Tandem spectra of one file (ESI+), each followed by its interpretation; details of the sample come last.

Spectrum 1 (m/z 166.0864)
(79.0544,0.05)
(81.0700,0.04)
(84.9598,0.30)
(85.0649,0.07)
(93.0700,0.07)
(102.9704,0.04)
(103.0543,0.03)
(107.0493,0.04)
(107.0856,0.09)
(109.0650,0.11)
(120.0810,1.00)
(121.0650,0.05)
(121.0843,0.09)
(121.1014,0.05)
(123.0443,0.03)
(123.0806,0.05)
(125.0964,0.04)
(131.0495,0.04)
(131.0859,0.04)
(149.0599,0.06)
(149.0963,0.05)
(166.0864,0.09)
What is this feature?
[M+H]+ of C9H11NO2, probably Phenylalanine, NC(Cc1ccccc1)C(=O)O. (p = 0.80). Observed at 40 s.
Possible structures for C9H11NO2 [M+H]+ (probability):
- Phenylalanine, NC(Cc1ccccc1)C(=O)O, p=0.80
- none of these, p=0.20
Fragment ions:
- 79.0544 C6H7+ (piece *c1ccccc1)
- 81.0700 C6H9+ (C3H3NO2 lost)
- 85.0649 C5H9O+ (C4H3NO lost)
- 93.0700 C7H9+ (piece *Cc1ccccc1)
- 107.0493 C7H7O+ (C2H5NO lost)
- 107.0856 C8H11+ (CHNO2 lost)
- 109.0650 C7H9O+ (C2H3NO lost)
- 120.0810 C8H10N+ phenylalanine immonium
- 121.0650 C8H9O+ (CH3NO lost)
- 123.0806 C8H11O+ (HNCO lost)
- 149.0599 C9H9O2+ (NH3 lost)
- 166.0864 precursor

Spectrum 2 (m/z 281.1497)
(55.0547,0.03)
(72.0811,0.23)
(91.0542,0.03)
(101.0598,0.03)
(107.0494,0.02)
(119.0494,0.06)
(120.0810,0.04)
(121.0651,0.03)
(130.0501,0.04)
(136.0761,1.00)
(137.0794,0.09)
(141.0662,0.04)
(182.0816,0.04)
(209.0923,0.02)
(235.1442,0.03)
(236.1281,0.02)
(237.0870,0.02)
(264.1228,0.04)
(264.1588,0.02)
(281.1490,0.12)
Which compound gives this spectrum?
[M+H]+ of C14H20N2O4; a weak lead is Val-Tyr, CC(C)C(N)C(=O)NC(Cc1ccc(O)cc1)C(=O)O or something close to it. Class: Carboxylic acids and derivatives. (p = 0.67). Observed at 40 s.
Possible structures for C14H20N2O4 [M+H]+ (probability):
- Val-Tyr, CC(C)C(N)C(=O)NC(Cc1ccc(O)cc1)C(=O)O, p=0.22
- Tyrosyl-Valine, CC(C)C(NC(=O)C(N)Cc1ccc(O)cc1)C(=O)O, p=0.05
- none of these, p=0.73
Fragment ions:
- 72.0811 C4H10N+
- 119.0494 C8H7O+
- 136.0761 C8H10NO+
- 141.0662 C6H9N2O2+
- 264.1228 C14H18NO4+ (NH3 lost)
- 281.1490 precursor

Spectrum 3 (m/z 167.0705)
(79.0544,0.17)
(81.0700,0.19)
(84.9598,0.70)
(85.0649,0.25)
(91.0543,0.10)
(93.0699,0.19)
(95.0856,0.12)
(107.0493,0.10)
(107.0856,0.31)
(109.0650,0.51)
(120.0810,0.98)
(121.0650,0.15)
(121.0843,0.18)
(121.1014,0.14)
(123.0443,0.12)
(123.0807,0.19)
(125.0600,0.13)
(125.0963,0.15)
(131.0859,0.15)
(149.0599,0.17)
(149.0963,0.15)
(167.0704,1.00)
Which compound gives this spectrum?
Mass differences fit H2O to 149.0599, CO2 to 123.0807, C2H2O3 to 93.0699, C3H2O3 to 81.0700. Fragments with one fitting formula: 125.0600 C7H9O2+, 123.0807 C8H11O+, 123.0443 C7H7O2+, 121.0650 C8H9O+, 109.0650 C7H9O+, 107.0856 C8H11+, 107.0493 C7H7O+, 95.0856 C7H11+, 93.0699 C7H9+, 91.0543 C7H7+, 85.0649 C5H9O+, 81.0700 C6H9+, 79.0544 C6H7+. Formula: undetermined. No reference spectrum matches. Observed at 40 s.

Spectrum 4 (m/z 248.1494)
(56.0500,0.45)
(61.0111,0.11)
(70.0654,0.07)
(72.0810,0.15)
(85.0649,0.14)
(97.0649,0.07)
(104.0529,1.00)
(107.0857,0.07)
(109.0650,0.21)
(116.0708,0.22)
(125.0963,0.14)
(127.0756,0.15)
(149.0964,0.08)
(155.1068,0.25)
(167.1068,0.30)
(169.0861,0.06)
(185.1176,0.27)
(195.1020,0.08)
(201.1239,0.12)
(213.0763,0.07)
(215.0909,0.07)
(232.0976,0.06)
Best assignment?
Best ion formula, uncertain: C11H22NO5+. (p = 0.63). Observed at 40 s.
Fragment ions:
- 56.0500 C3H6N+
- 70.0654 C4H8N+
- 72.0810 C4H10N+
- 85.0649 C5H9O+
- 97.0649 C6H9O+
- 107.0857 C8H11+
- 109.0650 C7H9O+
- 116.0708 C5H10NO2+
- 125.0963 C8H13O+
- 127.0756 C7H11O2+
- 149.0964 C10H13O+ (CH9NO4 lost)
- 155.1068 C9H15O2+ (C2H7NO3 lost)
- 167.1068 C10H15O2+ (CH7NO3 lost)
- 169.0861 C9H13O3+ (C2H9NO2 lost)
- 185.1176 C10H17O3+ (CH5NO2 lost)
- 195.1020 C11H15O3+ (2 H2O + NH3 lost)

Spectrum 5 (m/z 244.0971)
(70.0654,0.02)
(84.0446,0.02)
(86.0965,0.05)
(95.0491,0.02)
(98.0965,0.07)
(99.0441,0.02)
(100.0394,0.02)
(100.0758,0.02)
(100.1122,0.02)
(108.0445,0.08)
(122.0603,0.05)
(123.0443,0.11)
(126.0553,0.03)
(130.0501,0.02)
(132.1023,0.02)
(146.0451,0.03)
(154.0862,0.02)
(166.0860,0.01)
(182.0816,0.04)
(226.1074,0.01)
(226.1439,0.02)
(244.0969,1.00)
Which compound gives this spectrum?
Ion C14H14NO3+, likely [M+H]+ of C14H13NO3; structure open. (p = 0.78). Observed at 41 s.
Fragment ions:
- 70.0654 C4H8N+
- 84.0446 C4H6NO+
- 95.0491 C6H7O+
- 99.0441 C5H7O2+
- 100.0394 C4H6NO2+
- 108.0445 C6H6NO+
- 122.0603 C7H8NO+
- 123.0443 C7H7O2+
- 126.0553 C6H8NO2+
- 130.0501 C5H8NO3+
- 244.0969 precursor

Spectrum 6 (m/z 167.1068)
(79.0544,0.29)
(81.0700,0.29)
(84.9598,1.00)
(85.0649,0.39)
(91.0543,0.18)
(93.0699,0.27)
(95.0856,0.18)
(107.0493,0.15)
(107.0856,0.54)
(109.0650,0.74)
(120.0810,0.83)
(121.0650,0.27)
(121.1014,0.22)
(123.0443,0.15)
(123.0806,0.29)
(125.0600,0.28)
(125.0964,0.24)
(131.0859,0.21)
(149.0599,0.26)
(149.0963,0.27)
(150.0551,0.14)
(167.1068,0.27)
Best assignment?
Mass differences fit H2O to 149.0963, C3H6 to 125.0600, C2H6O to 121.0650, C2H4O2 to 107.0856. Fragments with one fitting formula: 149.0963 C10H13O+, 125.0964 C8H13O+, 125.0600 C7H9O2+, 123.0806 C8H11O+, 123.0443 C7H7O2+, 121.1014 C9H13+, 121.0650 C8H9O+, 120.0810 C8H10N+, 109.0650 C7H9O+, 107.0856 C8H11+, 107.0493 C7H7O+, 95.0856 C7H11+, 93.0699 C7H9+, 91.0543 C7H7+, 85.0649 C5H9O+, 81.0700 C6H9+, 79.0544 C6H7+. Formula: undetermined. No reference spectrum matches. Observed at 41 s.

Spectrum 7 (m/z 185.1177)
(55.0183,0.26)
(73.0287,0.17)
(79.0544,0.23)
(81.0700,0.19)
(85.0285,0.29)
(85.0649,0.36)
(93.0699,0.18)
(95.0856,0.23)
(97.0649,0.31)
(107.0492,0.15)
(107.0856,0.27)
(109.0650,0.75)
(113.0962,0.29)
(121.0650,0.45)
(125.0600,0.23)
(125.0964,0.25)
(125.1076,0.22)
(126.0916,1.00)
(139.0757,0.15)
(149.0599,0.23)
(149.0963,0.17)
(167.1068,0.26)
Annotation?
Ion C10H17O3+, likely [M+H]+ of C10H16O3; structure open. (p = 0.77). Observed at 41 s.
Fragment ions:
- 55.0183 C3H3O+
- 73.0287 C3H5O2+
- 79.0544 C6H7+
- 81.0700 C6H9+
- 85.0285 C4H5O2+
- 85.0649 C5H9O+
- 93.0699 C7H9+ (C3H8O3 lost)
- 95.0856 C7H11+ (C3H6O3 lost)
- 97.0649 C6H9O+ (C4H8O2 lost)
- 107.0492 C7H7O+ (C3H10O2 lost)
- 107.0856 C8H11+ (C2H6O3 lost)
- 109.0650 C7H9O+ (C3H8O2 lost)
- 113.0962 C7H13O+ (C3H4O2 lost)
- 121.0650 C8H9O+ (C2H8O2 lost)
- 125.0600 C7H9O2+ (C3H8O lost)
- 125.0964 C8H13O+ (C2H4O2 lost)
- 139.0757 C8H11O2+ (C2H6O lost)
- 149.0963 C10H13O+ (2 H2O lost)
- 167.1068 C10H15O2+ (H2O lost)

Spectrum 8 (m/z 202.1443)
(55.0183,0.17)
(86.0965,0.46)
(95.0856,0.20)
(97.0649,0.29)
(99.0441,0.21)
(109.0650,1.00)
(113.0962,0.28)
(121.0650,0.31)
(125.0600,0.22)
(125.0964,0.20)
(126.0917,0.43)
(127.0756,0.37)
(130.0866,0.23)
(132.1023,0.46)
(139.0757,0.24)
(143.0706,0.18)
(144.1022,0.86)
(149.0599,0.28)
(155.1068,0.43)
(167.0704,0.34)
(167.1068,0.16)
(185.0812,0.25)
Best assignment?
Ion C10H20NO3+, likely [M+H]+ of C10H19NO3; structure open. Class: Carboxylic acids and derivatives. (p = 0.76). Observed at 42 s.
Fragment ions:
- 55.0183 C3H3O+
- 86.0965 C5H12N+
- 95.0856 C7H11+
- 97.0649 C6H9O+
- 99.0441 C5H7O2+
- 109.0650 C7H9O+ (C3H11NO2 lost)
- 113.0962 C7H13O+ (C3H7NO2 lost)
- 121.0650 C8H9O+ (C2H11NO2 lost)
- 125.0600 C7H9O2+ (C3H11NO lost)
- 125.0964 C8H13O+ (C2H7NO2 lost)
- 126.0917 C7H12NO+ (C3H8O2 lost)
- 127.0756 C7H11O2+ (C3H9NO lost)
- 130.0866 C6H12NO2+ (C4H8O lost)
- 132.1023 C6H14NO2+ (C4H6O lost)
- 139.0757 C8H11O2+ (C2H9NO lost)
- 143.0706 C7H11O3+ (C3H9N lost)
- 144.1022 C7H14NO2+ (C3H6O lost)
- 155.1068 C9H15O2+ (CH5NO lost)
- 167.1068 C10H15O2+ (H2O + NH3 lost)

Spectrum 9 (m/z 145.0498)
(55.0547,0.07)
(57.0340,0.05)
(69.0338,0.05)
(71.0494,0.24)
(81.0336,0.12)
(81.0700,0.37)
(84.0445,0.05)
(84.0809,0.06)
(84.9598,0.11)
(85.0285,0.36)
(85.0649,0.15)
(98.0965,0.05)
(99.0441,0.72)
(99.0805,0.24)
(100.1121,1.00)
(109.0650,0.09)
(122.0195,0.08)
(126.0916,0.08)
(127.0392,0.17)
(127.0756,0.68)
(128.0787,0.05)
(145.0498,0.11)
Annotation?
Best ion formula, uncertain: C6H9O4+. Observed at 42 s.

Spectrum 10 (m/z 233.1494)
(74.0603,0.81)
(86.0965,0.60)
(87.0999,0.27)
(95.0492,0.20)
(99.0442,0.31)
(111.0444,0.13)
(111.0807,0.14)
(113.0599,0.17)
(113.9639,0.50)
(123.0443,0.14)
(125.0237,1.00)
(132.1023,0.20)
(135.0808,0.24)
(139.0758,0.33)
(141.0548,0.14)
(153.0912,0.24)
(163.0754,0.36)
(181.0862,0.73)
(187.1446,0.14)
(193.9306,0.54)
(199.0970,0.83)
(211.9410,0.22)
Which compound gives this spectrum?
Ion C10H21N2O4+, likely [M+H]+ of C10H20N2O4; structure open. Class: Carboxylic acids and derivatives. This scan alone may not settle the call. (p = 0.71). Observed at 45 s.
Fragment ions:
- 74.0603 C3H8NO+
- 86.0965 C5H12N+
- 95.0492 C6H7O+
- 99.0442 C5H7O2+
- 111.0444 C6H7O2+
- 111.0807 C7H11O+
- 113.0599 C6H9O2+
- 123.0443 C7H7O2+
- 125.0237 C6H5O3+
- 132.1023 C6H14NO2+
- 135.0808 C9H11O+ (CH10N2O3 lost)
- 139.0758 C8H11O2+ (C2H10N2O2 lost)
- 141.0548 C7H9O3+ (C3H12N2O lost)
- 153.0912 C9H13O2+ (CH8N2O2 lost)
- 187.1446 C9H19N2O2+ (CH2O2 lost)

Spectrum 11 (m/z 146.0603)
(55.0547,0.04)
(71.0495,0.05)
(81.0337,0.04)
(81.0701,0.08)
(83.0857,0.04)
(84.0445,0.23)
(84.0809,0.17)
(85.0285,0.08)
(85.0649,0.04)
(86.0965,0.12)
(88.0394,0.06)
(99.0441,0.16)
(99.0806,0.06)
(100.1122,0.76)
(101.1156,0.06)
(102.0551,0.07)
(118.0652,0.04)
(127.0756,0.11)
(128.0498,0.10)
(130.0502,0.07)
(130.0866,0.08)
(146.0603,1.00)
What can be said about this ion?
Best ion formula, uncertain: C9H8NO+. This scan alone may not settle the call. Observed at 45 s.

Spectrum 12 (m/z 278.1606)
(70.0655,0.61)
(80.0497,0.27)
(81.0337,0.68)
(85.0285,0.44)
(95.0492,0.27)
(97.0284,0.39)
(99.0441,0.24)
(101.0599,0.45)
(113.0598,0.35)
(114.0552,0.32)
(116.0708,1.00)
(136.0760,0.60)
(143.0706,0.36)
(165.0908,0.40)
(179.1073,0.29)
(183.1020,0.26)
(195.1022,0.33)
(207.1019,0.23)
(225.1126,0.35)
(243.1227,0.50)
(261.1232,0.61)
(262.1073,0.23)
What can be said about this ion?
Best ion formula, uncertain: C12H24NO6+. This scan alone may not settle the call. (p = 0.70). Observed at 45 s.
Fragment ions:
- 70.0655 C4H8N+
- 80.0497 C5H6N+
- 81.0337 C5H5O+
- 85.0285 C4H5O2+
- 95.0492 C6H7O+
- 97.0284 C5H5O2+
- 99.0441 C5H7O2+
- 101.0599 C5H9O2+
- 113.0598 C6H9O2+
- 114.0552 C5H8NO2+
- 116.0708 C5H10NO2+
- 136.0760 C8H10NO+
- 143.0706 C7H11O3+
- 165.0908 C10H13O2+
- 179.1073 C11H15O2+ (CH9NO4 lost)
- 183.1020 C10H15O3+ (C2H9NO3 lost)
- 195.1022 C11H15O3+ (CH9NO3 lost)
- 207.1019 C12H15O3+ (H9NO3 lost)
- 225.1126 C12H17O4+ (2 H2O + NH3 lost)
- 243.1227 C12H19O5+ (H2O + NH3 lost)

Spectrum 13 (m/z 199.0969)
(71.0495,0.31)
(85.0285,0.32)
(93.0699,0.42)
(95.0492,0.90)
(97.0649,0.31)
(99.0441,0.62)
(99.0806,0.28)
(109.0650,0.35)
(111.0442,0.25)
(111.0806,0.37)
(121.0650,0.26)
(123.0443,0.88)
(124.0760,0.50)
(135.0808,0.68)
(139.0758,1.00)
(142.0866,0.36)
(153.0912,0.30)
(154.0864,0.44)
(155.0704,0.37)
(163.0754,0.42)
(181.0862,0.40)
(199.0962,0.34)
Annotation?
Mass differences fit H2O to 181.0862, 2 H2O to 163.0754, C2H4O2 to 139.0758, CH2O2 + H2O to 135.0808. Fragments with one fitting formula: 155.0704 C8H11O3+, 154.0864 C8H12NO2+, 153.0912 C9H13O2+, 142.0866 C7H12NO2+, 139.0758 C8H11O2+, 135.0808 C9H11O+, 124.0760 C7H10NO+, 123.0443 C7H7O2+, 121.0650 C8H9O+, 111.0806 C7H11O+, 111.0442 C6H7O2+, 109.0650 C7H9O+, 99.0806 C6H11O+, 99.0441 C5H7O2+, 97.0649 C6H9O+, 95.0492 C6H7O+, 93.0699 C7H9+, 85.0285 C4H5O2+, 71.0495 C4H7O+. Formula: undetermined. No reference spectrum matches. Observed at 46 s.

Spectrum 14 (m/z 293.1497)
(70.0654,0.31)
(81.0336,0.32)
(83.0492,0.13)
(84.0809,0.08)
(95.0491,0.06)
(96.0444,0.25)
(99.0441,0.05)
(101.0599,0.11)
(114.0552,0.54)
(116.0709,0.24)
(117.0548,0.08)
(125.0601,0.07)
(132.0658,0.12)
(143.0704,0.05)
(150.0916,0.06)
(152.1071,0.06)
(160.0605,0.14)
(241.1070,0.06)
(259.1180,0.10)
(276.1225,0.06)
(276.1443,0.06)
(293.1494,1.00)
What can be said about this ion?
Ion C15H21N2O4+, likely [M+H]+ of C15H20N2O4; structure open. This scan alone may not settle the call. (p = 0.76). Observed at 46 s.
Fragment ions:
- 70.0654 C4H8N+
- 81.0336 C5H5O+
- 83.0492 C5H7O+
- 84.0809 C5H10N+
- 95.0491 C6H7O+
- 96.0444 C5H6NO+
- 99.0441 C5H7O2+
- 101.0599 C5H9O2+
- 114.0552 C5H8NO2+
- 116.0709 C5H10NO2+
- 117.0548 C5H9O3+
- 125.0601 C7H9O2+
- 132.0658 C5H10NO3+
- 143.0704 C7H11O3+
- 150.0916 C9H12NO+
- 152.1071 C9H14NO+
- 160.0605 C6H10NO4+
- 276.1225 C15H18NO4+ (NH3 lost)
- 293.1494 precursor

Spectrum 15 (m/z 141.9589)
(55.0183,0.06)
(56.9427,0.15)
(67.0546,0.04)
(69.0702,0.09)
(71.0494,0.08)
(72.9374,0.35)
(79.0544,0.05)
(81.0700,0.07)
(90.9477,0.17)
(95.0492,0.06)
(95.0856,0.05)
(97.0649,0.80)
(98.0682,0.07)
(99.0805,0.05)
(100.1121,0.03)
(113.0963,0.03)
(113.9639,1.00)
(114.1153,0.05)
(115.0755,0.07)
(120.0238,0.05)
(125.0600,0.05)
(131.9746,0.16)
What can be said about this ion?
Likely iron adduct ion: FeC3H4NO2+. (p = 0.97). Observed at 46 s.

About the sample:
Organism or sample type: Homo sapiens
MS platform: Q Exactive
Study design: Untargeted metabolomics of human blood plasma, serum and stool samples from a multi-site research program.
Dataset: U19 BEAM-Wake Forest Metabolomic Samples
Keywords: Serum, Plasma, Fecal
